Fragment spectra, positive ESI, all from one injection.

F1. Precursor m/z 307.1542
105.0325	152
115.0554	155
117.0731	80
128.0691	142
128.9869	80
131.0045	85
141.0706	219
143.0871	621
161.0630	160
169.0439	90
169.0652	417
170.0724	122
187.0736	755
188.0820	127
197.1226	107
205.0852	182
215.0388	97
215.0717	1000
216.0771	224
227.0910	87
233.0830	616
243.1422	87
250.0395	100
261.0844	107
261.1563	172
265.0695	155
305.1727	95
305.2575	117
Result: Ion formula C17H23O5+; adduct and structure open. Elutes at 414 s.

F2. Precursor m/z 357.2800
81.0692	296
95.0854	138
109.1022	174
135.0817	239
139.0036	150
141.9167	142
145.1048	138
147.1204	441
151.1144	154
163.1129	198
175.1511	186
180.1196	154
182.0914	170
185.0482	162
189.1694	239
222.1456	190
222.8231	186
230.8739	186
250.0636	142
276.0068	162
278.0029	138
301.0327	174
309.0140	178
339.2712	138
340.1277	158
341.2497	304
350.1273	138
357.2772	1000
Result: Precursor loses H2O to 339.2712. Small ions: 163.1129 C11H15O+, 135.0817 C9H11O+, 109.1022 C8H13+, 95.0854 C7H11+. No confident formula. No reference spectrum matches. Elutes at 418 s.

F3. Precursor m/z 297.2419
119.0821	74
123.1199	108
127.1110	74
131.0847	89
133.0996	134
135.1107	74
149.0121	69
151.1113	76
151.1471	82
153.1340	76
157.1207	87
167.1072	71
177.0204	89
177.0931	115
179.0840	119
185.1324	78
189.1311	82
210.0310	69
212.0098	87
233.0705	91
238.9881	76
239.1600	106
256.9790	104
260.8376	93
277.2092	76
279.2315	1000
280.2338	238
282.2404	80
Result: Ion formula C18H33O3+; adduct and structure open. This scan alone may not settle the call. Elutes at 420 s.

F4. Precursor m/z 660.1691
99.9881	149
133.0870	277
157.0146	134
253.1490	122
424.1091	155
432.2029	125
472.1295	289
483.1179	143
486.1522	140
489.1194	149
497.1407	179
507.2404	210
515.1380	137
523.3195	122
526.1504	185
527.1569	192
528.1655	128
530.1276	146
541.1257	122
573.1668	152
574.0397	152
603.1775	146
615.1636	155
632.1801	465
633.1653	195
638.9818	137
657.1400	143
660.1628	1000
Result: Small ions: 157.0146 C6H5O5+, 133.0870 C6H13O3+. No confident formula. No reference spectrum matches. Elutes at 421 s.

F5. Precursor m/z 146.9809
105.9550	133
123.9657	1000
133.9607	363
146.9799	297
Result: Reads as inorganic or metal-containing ion. Elutes at 424 s.

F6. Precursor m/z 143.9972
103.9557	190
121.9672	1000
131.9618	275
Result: Reads as inorganic or metal-containing ion. Elutes at 425 s.

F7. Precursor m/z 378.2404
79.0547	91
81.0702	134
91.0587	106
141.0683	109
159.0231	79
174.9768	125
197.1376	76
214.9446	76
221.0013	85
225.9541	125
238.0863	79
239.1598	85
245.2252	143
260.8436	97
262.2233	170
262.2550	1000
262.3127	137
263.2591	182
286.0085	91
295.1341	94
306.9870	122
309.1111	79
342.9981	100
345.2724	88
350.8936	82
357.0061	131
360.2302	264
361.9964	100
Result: Best ion formula, uncertain: C18H37NO5P+. Some main peaks are unassigned, so the spectrum may be mixed. Elutes at 427 s.

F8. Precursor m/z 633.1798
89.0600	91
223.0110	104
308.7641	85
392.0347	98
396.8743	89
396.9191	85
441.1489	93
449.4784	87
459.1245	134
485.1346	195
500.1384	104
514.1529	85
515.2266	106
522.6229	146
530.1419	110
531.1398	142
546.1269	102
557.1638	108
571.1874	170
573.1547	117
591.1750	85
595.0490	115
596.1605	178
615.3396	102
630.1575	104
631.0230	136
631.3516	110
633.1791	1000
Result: Best ion formula, uncertain: C28H34NaO15+. This scan alone may not settle the call. Elutes at 429 s.

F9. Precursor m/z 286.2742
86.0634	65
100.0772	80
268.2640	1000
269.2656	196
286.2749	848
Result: C17H36NO2+; most likely C17H35NO2 as [M+H]+. No structure assigned. This scan alone may not settle the call. Elutes at 441 s.
Assigned peaks: 100.0772: C5H10NO+; 268.2640: C17H34NO+; 286.2749: C17H36NO2+ precursor

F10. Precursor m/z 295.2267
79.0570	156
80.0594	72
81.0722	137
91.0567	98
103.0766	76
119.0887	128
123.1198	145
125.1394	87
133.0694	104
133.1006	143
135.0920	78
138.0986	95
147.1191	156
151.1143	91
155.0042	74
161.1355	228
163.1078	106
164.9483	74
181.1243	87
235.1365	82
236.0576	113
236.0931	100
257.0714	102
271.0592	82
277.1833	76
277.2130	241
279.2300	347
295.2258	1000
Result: Small ions: 103.0766 C5H11O2+. No confident formula. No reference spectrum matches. Elutes at 445 s.

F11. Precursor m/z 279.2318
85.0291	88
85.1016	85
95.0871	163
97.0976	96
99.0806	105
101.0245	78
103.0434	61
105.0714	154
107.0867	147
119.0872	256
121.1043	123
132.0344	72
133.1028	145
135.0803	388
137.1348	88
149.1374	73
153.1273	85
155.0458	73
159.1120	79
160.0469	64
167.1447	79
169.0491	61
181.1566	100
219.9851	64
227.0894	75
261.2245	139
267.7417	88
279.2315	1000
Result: Small ions: 167.1447 C11H19O+, 107.0867 C8H11+, 85.1016 C6H13+, 85.0291 C4H5O2+. No confident formula. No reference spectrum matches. Elutes at 450 s.

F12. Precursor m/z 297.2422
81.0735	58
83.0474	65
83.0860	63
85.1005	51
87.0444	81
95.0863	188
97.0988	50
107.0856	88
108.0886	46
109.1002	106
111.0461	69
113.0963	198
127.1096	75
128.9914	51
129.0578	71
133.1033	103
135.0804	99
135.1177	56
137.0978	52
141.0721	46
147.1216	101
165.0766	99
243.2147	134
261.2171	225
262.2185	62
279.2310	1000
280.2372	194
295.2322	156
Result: Ion formula C18H33O3+; adduct and structure open. Elutes at 451 s.

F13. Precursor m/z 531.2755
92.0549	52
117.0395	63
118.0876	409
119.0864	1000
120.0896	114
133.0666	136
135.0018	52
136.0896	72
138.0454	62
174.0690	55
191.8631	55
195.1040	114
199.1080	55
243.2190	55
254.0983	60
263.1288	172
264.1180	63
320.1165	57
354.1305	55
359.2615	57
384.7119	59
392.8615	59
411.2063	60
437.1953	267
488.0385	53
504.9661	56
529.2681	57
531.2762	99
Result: Best ion formula, uncertain: C34H35N4O2+. Elutes at 451 s.
Assigned peaks: 118.0876: C5H12NO2+; 119.0864: C9H11+; 254.0983: C19H12N+; 354.1305: C27H16N+; 531.2762: C34H35N4O2+ precursor

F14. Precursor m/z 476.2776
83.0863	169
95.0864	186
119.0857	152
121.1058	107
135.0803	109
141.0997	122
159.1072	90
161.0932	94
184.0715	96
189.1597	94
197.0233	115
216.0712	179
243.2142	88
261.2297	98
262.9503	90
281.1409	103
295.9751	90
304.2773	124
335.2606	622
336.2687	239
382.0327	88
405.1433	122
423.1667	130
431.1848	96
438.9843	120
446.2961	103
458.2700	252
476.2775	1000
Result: Best ion formula, uncertain: C23H43NO7P+. Elutes at 462 s.

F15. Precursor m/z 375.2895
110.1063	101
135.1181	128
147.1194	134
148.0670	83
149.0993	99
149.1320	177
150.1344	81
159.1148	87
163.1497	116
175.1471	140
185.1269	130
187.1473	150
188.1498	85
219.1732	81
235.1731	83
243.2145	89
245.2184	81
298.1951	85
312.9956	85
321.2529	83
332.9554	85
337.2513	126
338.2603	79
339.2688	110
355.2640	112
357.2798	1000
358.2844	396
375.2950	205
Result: Ion formula C24H39O3+; adduct and structure open. Elutes at 464 s.

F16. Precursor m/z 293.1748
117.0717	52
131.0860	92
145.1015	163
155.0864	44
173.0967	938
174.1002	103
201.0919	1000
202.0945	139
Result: Best ion formula, uncertain: C17H25O4+. Another ion of the same compound would help confirm this. Some main peaks are unassigned, so the spectrum may be mixed. Elutes at 467 s.

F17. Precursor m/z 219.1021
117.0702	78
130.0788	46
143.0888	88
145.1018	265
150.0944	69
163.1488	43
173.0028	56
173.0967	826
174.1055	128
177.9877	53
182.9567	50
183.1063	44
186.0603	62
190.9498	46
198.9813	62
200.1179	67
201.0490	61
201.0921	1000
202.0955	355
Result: Best ion formula, uncertain: C13H15O3+. This scan alone may not settle the call. Elutes at 468 s.
Assigned peaks: 117.0702: C9H9+; 145.1018: C11H13+; 173.0967: C12H13O+; 174.1055: C12H14O+•; 201.0921: C13H13O2+

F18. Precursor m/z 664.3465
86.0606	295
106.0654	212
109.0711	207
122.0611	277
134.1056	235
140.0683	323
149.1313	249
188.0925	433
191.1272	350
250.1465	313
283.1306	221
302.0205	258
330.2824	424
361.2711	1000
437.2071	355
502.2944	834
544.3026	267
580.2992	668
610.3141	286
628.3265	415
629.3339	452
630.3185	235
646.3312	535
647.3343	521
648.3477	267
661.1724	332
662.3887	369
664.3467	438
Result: Small ions: 122.0611 C7H8NO+, 106.0654 C7H8N+, 86.0606 C4H8NO+. No confident formula. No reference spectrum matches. Elutes at 475 s.

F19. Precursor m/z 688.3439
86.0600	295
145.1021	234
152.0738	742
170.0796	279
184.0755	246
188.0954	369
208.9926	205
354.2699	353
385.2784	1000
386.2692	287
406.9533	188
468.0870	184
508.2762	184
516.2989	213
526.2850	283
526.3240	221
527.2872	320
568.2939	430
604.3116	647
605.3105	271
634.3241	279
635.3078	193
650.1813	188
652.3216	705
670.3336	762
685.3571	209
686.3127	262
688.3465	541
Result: Small ions: 145.1021 C11H13+, 86.0600 C4H8NO+. No confident formula. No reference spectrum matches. Elutes at 475 s.

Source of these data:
Sample origin: Mus musculus
Mass spectrometer: maXis 4G
Study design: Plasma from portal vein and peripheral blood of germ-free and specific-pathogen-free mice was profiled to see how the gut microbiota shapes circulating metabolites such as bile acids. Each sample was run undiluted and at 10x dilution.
This injection: material: peripheral blood plasma; setting: specific-pathogen-free; extract: methanol; dose: undiluted
Study: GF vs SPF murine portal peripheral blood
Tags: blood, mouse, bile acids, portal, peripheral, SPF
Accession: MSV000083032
